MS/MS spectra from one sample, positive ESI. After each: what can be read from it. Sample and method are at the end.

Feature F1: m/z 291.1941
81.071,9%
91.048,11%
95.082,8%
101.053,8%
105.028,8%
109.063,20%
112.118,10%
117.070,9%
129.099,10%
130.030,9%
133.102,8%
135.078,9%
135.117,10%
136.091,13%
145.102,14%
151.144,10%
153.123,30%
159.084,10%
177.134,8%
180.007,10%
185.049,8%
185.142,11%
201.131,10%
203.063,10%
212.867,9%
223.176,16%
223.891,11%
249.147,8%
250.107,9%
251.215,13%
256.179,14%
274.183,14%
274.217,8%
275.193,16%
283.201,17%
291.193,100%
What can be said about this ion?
The ion is C18H27O3+. This scan alone may not settle the call. Much of the strong signal is not assigned to this ion. It comes off at 4.7 min.

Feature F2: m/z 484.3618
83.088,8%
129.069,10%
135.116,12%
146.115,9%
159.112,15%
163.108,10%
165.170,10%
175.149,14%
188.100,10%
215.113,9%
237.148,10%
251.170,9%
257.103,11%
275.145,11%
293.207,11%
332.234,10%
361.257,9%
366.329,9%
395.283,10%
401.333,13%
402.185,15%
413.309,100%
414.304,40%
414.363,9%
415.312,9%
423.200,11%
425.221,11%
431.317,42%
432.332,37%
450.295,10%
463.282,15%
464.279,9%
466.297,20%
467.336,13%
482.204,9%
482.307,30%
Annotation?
The ion is C27H50NO6+. It comes off at 4.8 min.

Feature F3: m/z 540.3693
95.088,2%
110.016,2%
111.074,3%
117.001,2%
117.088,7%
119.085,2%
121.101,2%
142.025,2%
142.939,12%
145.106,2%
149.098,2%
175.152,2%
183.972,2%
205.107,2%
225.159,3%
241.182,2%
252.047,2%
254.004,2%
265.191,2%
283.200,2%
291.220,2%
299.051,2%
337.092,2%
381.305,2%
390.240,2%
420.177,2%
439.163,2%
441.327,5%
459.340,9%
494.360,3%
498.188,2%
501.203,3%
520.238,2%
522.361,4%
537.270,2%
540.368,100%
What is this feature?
Neutral losses: CH2O2 to 494.360. Fragments with one fitting formula: 121.101 C9H13+, 119.085 C9H11+. No confident formula. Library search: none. It comes off at 4.8 min.

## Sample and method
Organism or sample type: Homo sapiens
MS platform: maXis
Study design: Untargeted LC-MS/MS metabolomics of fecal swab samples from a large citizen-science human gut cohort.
Clinical group: unhealthy (not otherwise specified)
Extract: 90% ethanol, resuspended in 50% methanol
Material: feces
Dataset: AmericanGut3K dataset
Tags: Fecal
